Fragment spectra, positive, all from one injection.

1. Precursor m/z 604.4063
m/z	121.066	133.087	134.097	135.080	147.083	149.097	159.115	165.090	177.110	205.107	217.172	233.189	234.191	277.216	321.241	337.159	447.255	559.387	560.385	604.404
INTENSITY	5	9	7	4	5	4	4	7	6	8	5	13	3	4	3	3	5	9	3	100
annotation	C8H9O+	C6H13O3+	-	C9H11O+	-	-	-	C10H13O2+	-	C9H17O5+	-	C16H25O+	-	C18H29O2+	C20H33O3+	-	-	C30H55O9+	-	precursor
ID: Ion formula probably C31H58NO10+. This scan alone may not settle the call. (p = 0.80). Retention 392 s.

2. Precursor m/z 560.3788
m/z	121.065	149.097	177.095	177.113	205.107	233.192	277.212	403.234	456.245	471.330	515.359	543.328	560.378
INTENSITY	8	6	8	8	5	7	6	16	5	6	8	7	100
annotation	C8H9O+	-	-	C8H17O4+	C9H17O5+	-	-	C20H35O8+	-	C26H47O7+	C28H51O8+	-	precursor
ID: Likely formula C29H50O9 ([M+NH4]+, ion C29H54NO9+). This scan alone may not settle the call. (p = 0.80). Retention 396 s.
Possible structures for C29H50O9 [M+NH4]+ (probability): CC(C)(C)CC(C)(C)c1ccc(OCCOCCOCCOCCOCCOCCOCCOC=O)cc1 (in silico) 0.10; something else 0.90

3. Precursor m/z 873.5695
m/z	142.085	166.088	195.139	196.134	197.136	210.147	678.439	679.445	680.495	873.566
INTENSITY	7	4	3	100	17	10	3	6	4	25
annotation	-	-	-	C11H18NO2+	-	C10H18N4O+•	-	-	-	precursor
ID: Ion formula probably C46H77N6O10+. (p = 0.60). Retention 397 s.

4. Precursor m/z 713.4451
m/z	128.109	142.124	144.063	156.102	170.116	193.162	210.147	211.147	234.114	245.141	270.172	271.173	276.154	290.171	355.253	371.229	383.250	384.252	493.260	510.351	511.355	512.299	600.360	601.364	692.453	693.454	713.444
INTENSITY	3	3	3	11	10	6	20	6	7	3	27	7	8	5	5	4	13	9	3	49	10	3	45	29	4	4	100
annotation	-	-	C4H11NNaO3+	C8H14NO2+	C7H17NNaO2+	-	C10H21NNaO2+	C16H19+	C13H16NO3+	-	C17H22N2O+•	-	-	-	C14H35N4O6+	-	-	-	C22H38N4NaO7+	-	-	-	-	-	-	-	precursor
ID: Likely formula C37H62N4O8 ([M+Na]+, ion C37H62N4NaO8+). Likely class: Peptidomimetics. (p = 0.86). Retention 399 s.

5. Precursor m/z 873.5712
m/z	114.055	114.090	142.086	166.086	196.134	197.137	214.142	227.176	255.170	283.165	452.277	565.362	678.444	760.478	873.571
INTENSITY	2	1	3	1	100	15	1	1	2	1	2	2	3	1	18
annotation	-	-	-	-	C11H18NO2+	-	-	-	-	-	-	-	-	-	precursor
ID: Ion formula probably C46H77N6O10+. (p = 0.60). Retention 400 s.

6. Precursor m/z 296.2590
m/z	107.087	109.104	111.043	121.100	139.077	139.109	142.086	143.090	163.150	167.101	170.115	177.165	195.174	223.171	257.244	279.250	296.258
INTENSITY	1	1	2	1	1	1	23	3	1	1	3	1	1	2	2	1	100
annotation	-	-	-	C9H13+	-	-	C7H12NO2+	-	-	-	-	-	-	C14H23O2+	-	-	precursor
ID: Ion formula probably C18H34NO2+. This scan alone may not settle the call. (p = 0.85). Retention 417 s.

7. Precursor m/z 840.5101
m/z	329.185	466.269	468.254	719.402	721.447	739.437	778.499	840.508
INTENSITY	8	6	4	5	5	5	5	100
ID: Likely formula C43H71N5O10 ([M+Na]+, ion C43H71N5NaO10+). This scan alone may not settle the call. (p = 0.88). Retention 421 s.

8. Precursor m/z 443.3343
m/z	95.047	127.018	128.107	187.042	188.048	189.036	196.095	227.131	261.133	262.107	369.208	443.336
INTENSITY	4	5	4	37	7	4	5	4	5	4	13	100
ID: The ion is C23H48NaO6+. Another ion of the same compound would help confirm this. Retention 430 s.

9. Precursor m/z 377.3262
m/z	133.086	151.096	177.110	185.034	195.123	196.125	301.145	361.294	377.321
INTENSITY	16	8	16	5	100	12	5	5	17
annotation	-	C6H15O4+	-	-	C8H19O5+	-	-	C20H41O5+	-
ID: [M+H]+ of C21H44O5; a weak lead is 2-[2-[2-(2-tridecoxyethoxy)ethoxy]ethoxy]ethanol, CCCCCCCCCCCCCOCCOCCOCCOCCO or something close to it. Likely class: Organooxygen compounds. (p = 0.57). Retention 434 s.
Possible structures for C21H44O5 [M+H]+ (probability): 2-[2-[2-(2-tridecoxyethoxy)ethoxy]ethoxy]ethanol, CCCCCCCCCCCCCOCCOCCOCCOCCO 0.57; something else 0.43

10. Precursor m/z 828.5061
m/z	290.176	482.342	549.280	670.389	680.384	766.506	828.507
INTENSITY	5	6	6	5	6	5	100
annotation	C17H24NO3+	-	-	C36H57NNaO9+	-	-	precursor
ID: Likely formula C42H71N5O10 ([M+Na]+, ion C42H71N5NaO10+). Another ion of the same compound would help confirm this. (p = 0.73). Retention 435 s.

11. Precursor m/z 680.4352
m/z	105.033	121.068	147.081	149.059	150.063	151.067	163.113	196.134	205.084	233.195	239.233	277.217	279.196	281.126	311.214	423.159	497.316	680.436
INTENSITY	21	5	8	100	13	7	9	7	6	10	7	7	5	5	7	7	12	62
annotation	C7H5O+	-	C10H11O+	C9H9O2+	-	-	-	C11H18NO2+	-	-	-	C18H29O2+	C17H27O3+	-	-	-	-	precursor
ID: Tentatively CCCCCCCCc1ccc(OCCOCCOCCOCCOCCOCCOCCOCCOC(=O)c2ccccc2)cc1 (C37H58O10, [M+NH4]+). (p = 0.64). Retention 475 s.
Possible structures for C37H58O10 [M+NH4]+ (probability): CCCCCCCCc1ccc(OCCOCCOCCOCCOCCOCCOCCOCCOC(=O)c2ccccc2)cc1 0.64; something else 0.36

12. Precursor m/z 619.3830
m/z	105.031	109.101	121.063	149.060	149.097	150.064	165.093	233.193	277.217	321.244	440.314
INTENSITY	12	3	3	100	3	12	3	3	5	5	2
annotation	-	-	-	C9H9O2+	-	-	-	-	C18H29O2+	C20H33O3+	-
ID: Tentatively CCCCCCCCc1ccc(OCCOCCOCCOCCOCCOCCOCCOC(=O)c2ccccc2)cc1 (C35H54O9, [M+H]+). Likely class: Benzene and substituted derivatives. (p = 0.62). Retention 481 s.
Possible structures for C35H54O9 [M+H]+ (probability): CCCCCCCCc1ccc(OCCOCCOCCOCCOCCOCCOCCOC(=O)c2ccccc2)cc1 0.62; something else 0.38

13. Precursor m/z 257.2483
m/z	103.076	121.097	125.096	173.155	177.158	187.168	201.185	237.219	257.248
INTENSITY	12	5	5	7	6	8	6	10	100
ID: The ion is C16H33O2+. This scan alone may not settle the call. Retention 521 s.

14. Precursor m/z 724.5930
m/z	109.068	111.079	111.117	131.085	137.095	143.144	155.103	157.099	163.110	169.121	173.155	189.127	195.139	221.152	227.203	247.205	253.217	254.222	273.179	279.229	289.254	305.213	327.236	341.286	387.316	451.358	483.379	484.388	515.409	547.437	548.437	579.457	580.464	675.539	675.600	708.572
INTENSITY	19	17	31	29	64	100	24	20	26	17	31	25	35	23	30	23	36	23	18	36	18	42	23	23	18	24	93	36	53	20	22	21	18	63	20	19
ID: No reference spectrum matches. Formula: undetermined. Fragments with one fitting formula: 143.144 C9H19O+, 131.085 C10H11+, 111.117 C8H15+. Retention 534 s.

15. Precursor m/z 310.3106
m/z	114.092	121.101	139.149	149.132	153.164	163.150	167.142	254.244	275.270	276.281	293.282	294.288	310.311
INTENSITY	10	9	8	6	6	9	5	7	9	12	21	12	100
annotation	C6H12NO+	C9H13+	C10H19+	C11H17+	C11H21+	-	C11H19O+	-	-	-	C20H37O+	-	precursor
ID: Likely formula C20H39NO ([M+H]+, ion C20H40NO+). (p = 0.92). Retention 541 s.

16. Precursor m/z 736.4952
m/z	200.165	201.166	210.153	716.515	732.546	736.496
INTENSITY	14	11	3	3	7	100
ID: Ion formula probably C41H71NO8P+. This scan alone may not settle the call. Retention 545 s.

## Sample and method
Species: Cyanobacteria
Acquired on: maXis
Project: Cyanobacteria Plate 32 33 34
